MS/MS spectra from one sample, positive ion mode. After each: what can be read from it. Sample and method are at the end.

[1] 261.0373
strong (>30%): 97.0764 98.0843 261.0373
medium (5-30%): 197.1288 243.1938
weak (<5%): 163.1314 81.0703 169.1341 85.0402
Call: [M+H]+ of C11H12Cl2N2O, probably Lofexidine, CC(Oc1c(Cl)cccc1Cl)C1=NCCN1. What was isolated is the M+2 isotope of that ion. Estimated probability 0.83. Elutes at 0.9 min. CE 57.

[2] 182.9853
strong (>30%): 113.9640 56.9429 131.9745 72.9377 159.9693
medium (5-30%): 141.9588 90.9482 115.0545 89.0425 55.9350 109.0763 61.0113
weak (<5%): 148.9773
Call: Likely inorganic or metal-containing ion. Estimated probability 0.80. Elutes at 0.9 min. CE 57.

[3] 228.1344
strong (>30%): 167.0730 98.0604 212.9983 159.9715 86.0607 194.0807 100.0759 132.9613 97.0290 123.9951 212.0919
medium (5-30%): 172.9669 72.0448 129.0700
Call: Ion formula probably C10H18N3O3+. Another ion of the same compound would help confirm this. Some main peaks are unassigned, so the spectrum may be mixed. Elutes at 1.0 min. CE 57.

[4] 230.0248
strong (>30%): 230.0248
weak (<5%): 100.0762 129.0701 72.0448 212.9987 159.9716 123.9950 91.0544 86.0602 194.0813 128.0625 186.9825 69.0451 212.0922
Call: Ion formula C9H10Cl2N3+; adduct and structure open. Elutes at 1.0 min. CE 57.

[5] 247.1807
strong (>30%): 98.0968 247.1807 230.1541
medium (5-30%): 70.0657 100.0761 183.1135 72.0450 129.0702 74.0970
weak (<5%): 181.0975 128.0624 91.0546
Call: [M+H]+ of C15H22N2O; a weak lead is mepivacaine, Cc1cccc(C)c1NC(=O)C1CCCCN1C or something close to it. Estimated probability 0.63. Elutes at 1.1 min. CE 57.
Chance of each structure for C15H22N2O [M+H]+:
mepivacaine, Cc1cccc(C)c1NC(=O)C1CCCCN1C, p=40%
something else, p=60%
Annotated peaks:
m/z 70.0657 C4H8N+ (loss of C11H15NO)
m/z 72.0450 C3H6NO+ (loss of C12H17N)
m/z 74.0970 C4H12N+ (loss of C11H11NO)
m/z 98.0968 C6H12N+ (loss of C9H11NO)
m/z 100.0761 C5H10NO+ (loss of C10H13N)
m/z 129.0702 C10H9+ (loss of C5H14N2O)
m/z 230.1541 C15H20NO+ (loss of NH3)
m/z 247.1807 C15H23N2O+ precursor

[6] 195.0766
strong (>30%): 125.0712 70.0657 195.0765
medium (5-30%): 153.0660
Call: [M+H-H2O]+ of C9H12N2O4; a weak lead is O=C(O)CC1NC(=O)C2CCCN2C1=O or something close to it. Estimated probability 0.61. Elutes at 1.2 min. CE 57.
Chance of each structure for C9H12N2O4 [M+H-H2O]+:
O=C(O)CC1NC(=O)C2CCCN2C1=O, p=61%
something else, p=39%
Annotated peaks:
m/z 70.0657 C4H8N+ (loss of C5H3NO3)
m/z 125.0712 C6H9N2O+ (loss of C3H2O2)
m/z 153.0660 C7H9N2O2+ (loss of C2H2O)
m/z 195.0765 C9H11N2O3+ precursor

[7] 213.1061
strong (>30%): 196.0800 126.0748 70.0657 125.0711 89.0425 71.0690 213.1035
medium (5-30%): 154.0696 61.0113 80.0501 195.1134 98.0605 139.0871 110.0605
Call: Ion formula C9H14N3O3+; adduct and structure open. What was isolated is the M+1 isotope of that ion. Elutes at 1.4 min. CE 57.

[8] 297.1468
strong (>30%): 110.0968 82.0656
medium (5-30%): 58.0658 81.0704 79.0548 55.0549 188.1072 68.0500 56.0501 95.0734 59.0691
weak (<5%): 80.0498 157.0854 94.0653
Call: [M+H]+ of C14H21N3O2S, probably sumatriptan, CNS(=O)(=O)Cc1ccc2[nH]cc(CCN(C)C)c2c1. Class: Indoles and derivatives. What was isolated is the M+1 isotope of that ion. Estimated probability 0.78. The spectrum may be mixed. Elutes at 1.4 min. CE 57.

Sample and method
MS platform: Thermo Q Exactive HF hybrid Orbitrap
Run type: pooled QC
This injection: material: Media; sample source: bacterial growth media; chromatography: HILIC; ACQUITY UPLC BEH Amide (150 x 2.1mm,1.7um); factor: Pool
Dataset: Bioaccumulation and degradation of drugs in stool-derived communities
